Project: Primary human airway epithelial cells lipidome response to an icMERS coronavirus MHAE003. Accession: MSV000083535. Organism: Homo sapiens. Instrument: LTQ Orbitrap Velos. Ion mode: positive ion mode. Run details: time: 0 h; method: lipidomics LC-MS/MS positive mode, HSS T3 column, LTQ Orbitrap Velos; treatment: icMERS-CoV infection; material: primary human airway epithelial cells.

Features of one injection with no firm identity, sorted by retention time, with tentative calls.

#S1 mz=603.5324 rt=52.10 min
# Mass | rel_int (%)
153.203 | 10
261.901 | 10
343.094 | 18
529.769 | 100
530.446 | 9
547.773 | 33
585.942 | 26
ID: Ion formula probably C39H71O4+. A better scan would help confirm this.

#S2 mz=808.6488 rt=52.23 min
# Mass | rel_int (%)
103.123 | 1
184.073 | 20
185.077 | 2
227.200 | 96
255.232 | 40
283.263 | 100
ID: [M+NH4]+ of C44H86O11; probably CCCCCCCCCCCCCCCC(=O)OCCOCCOCCOCCOCCOCCOCCOCCOC(=O)CCCCCCCCCCC or a near isomer. Class: Glycerolipids. Confidence 0.79.
Candidates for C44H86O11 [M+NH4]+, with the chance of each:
- CCCCCCCCCCCCCCCC(=O)OCCOCCOCCOCCOCCOCCOCCOCCOC(=O)CCCCCCCCCCC, p=0.79
- not listed, p=0.21
Assigned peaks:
- 283.263: C18H35O2+
- 255.232: C16H31O2+
- 227.200: C14H27O2+
- 184.073: C9H12O4+•

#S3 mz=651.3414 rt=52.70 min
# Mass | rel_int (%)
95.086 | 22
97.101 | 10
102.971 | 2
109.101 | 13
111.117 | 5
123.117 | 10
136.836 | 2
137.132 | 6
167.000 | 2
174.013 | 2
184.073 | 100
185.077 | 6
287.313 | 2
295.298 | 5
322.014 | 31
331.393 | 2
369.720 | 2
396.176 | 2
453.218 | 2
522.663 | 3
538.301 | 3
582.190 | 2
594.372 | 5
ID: By mass alone: 137.132 C10H17+, 123.117 C9H15+, 111.117 C8H15+, 109.101 C8H13+, 97.101 C7H13+, 95.086 C7H11+.

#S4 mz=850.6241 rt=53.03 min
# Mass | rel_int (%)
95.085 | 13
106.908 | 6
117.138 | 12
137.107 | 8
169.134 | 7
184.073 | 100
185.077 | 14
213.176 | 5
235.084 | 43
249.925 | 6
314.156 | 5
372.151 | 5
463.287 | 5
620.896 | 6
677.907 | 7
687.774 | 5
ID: By mass alone: 169.134 C9H17N2O+, 137.107 C8H13N2+, 117.138 C6H17N2+, 95.085 C7H11+.

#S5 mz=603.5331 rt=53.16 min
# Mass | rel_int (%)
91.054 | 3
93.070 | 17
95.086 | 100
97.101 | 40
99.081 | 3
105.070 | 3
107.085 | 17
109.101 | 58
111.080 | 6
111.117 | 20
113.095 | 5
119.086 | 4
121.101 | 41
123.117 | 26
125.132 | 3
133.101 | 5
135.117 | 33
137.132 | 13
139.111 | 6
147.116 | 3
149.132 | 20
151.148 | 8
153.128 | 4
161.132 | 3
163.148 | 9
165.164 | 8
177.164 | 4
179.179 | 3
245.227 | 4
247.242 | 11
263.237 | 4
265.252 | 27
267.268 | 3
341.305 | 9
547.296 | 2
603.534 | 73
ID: C39H71O4+; most likely C39H72O5 as [M+H-H2O]+. No structure assigned. Confidence 0.90.
Assigned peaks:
- 603.534: C39H71O4+ (precursor)
- 341.305: C21H41O3+
- 265.252: C18H33O+
- 247.242: C18H31+
- 245.227: C18H29+
- 165.164: C12H21+
- 163.148: C12H19+
- 153.128: C10H17O+
- 151.148: C11H19+
- 149.132: C11H17+
- 139.111: C9H15O+
- 137.132: C10H17+
- 135.117: C10H15+
- 133.101: C10H13+
- 123.117: C9H15+
- 121.101: C9H13+
- 113.095: C7H13O+
- 111.117: C8H15+
- 111.080: C7H11O+
- 109.101: C8H13+
- 107.085: C8H11+
- 97.101: C7H13+
- 95.086: C7H11+
- 93.070: C7H9+

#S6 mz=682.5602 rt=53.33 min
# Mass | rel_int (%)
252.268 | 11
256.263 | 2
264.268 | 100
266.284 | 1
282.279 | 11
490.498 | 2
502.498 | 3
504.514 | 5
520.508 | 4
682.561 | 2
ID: Tentatively the lipid HexCer 34:1;O2 (C40H77NO8, [M+H-H2O]+). Confidence 0.60.
Assigned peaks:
- 682.561: C40H76NO7+ (precursor)
- 504.514: C34H66NO+
- 282.279: C18H36NO+
- 264.268: C18H34N+
- 252.268: C17H34N+

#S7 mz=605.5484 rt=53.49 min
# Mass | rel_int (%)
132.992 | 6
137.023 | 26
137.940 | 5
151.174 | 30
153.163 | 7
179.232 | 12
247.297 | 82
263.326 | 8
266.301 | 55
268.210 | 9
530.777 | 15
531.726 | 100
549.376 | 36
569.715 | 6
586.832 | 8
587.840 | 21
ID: The ion is C39H73O4+. A better scan would help confirm this.

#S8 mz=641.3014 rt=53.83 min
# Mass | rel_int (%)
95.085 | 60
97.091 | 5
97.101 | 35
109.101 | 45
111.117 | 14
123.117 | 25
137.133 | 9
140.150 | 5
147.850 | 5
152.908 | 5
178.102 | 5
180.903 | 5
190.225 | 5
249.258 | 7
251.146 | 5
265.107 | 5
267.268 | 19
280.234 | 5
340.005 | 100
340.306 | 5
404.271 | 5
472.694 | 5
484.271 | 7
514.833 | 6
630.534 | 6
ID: By mass alone: 137.133 C10H17+, 123.117 C9H15+, 111.117 C8H15+, 109.101 C8H13+, 97.101 C7H13+, 95.085 C7H11+.
